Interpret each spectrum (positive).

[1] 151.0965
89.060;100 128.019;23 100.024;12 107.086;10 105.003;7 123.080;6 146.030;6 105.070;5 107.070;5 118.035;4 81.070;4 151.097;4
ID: [M+H]+ of C6H14O4; best candidate, uncertain: Triethylene glycol, OCCOCCOCCO. Confidence 0.55. Retention 0.2 min.
Peaks:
89.060 C4H9O2+ loss of C2H6O2
107.070 C4H11O3+ loss of C2H4O
151.097 C6H15O4+ (precursor)
Structure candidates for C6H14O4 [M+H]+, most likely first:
Triethylene glycol, OCCOCCOCCO 55%
none of these 45%

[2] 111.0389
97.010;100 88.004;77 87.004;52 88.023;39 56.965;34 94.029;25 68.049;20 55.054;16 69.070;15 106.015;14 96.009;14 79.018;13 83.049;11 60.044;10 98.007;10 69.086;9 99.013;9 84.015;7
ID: Low-mass fragments fit 60.044 C2H6NO+. Formula: undetermined. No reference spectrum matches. Retention 0.2 min.

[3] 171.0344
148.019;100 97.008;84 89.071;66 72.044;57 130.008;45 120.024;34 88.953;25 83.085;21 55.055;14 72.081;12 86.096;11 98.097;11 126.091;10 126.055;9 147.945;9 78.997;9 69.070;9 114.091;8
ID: Formula: undetermined. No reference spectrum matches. Retention 0.2 min.

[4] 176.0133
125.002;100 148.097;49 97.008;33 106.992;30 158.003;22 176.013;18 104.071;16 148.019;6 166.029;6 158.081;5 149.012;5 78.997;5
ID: Losses from the precursor: H2O to 158.003. Formula: undetermined. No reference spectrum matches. Retention 0.2 min.

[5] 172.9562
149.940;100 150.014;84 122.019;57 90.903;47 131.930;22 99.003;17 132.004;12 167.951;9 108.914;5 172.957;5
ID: Reads as iron adduct ion (FeC4H6N2Cl+). A better scan would help confirm this. Confidence 0.86. Retention 0.2 min.

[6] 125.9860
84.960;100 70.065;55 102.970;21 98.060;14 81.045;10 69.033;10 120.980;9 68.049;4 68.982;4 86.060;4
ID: Formula: undetermined. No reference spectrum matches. Retention 0.3 min.

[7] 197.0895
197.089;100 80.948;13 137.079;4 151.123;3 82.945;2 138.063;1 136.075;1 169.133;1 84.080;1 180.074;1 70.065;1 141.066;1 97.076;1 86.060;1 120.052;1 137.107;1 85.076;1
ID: Ion formula C7H14N2NaO3+; adduct and structure open. Another ion of the same compound would help confirm this. Retention 0.3 min.

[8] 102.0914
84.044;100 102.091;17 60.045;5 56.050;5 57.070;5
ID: Ion formula C5H12NO+; adduct and structure open. Retention 0.3 min.

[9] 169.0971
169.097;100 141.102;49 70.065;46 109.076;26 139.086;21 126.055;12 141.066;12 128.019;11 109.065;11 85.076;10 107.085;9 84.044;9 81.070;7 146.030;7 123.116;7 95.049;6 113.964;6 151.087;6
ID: Ion C8H13N2O2+, likely [M+H]+ of C8H12N2O2; structure open. Confidence 0.75. Retention 0.3 min.
Peaks:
70.065 C4H8N+ loss of C4H5NO2
81.070 C6H9+ loss of C2H4N2O2
84.044 C4H6NO+ loss of C4H7NO
85.076 C4H9N2+ loss of C4H4O2
95.049 C6H7O+ loss of C2H6N2O
109.065 C7H9O+ loss of CH4N2O
109.076 C6H9N2+ loss of C2H4O2
126.055 C6H8NO2+ loss of C2H5N
139.086 C7H11N2O+ loss of CH2O
141.066 C6H9N2O2+ loss of C2H4
141.102 C7H13N2O+ loss of CO
151.087 C8H11N2O+ loss of H2O
169.097 C8H13N2O2+ (precursor)
Structure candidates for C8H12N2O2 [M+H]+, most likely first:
Cyclo(-Ala-Pro), CC1N=C(O)C2CCCN2C1=O 44%
CN1CC(=O)N2CCCC2C1=O 13%
none of these 43%

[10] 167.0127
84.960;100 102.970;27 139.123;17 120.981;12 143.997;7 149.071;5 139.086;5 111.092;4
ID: Likely inorganic or metal-containing ion. Confidence 0.80. Retention 0.4 min.

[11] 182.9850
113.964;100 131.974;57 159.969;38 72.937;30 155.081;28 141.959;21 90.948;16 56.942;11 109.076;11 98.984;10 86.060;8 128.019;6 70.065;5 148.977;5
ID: Likely inorganic or metal-containing ion. Confidence 0.80. Retention 0.4 min.

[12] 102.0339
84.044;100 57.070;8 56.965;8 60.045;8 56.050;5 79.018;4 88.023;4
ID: Formula: undetermined. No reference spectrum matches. Retention 0.4 min.

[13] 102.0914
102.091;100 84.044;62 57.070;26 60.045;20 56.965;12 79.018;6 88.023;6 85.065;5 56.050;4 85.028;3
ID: Ion formula C5H12NO+; adduct and structure open. Retention 0.4 min.

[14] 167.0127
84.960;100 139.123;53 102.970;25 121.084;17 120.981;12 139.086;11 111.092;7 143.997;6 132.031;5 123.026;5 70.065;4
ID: Likely inorganic or metal-containing ion. Confidence 0.80. Retention 0.4 min.

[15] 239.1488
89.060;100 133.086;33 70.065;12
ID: Low-mass fragments fit 89.060 C4H9O2+, 70.065 C4H8N+. Often a marker: 89.060 (polyethylene glycol unit); isomers are possible. Formula: undetermined. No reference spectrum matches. Retention 0.5 min.

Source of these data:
Source given for the study: community of bacterial strains
Acquired on: Q Exactive Plus
Medium: marine broth
Material: bacterial culture ethyl acetate extract
Method: Q Exactive Plus, C18, positive mode
Extract: ethyl acetate
Setting: sponge outer cup
Project: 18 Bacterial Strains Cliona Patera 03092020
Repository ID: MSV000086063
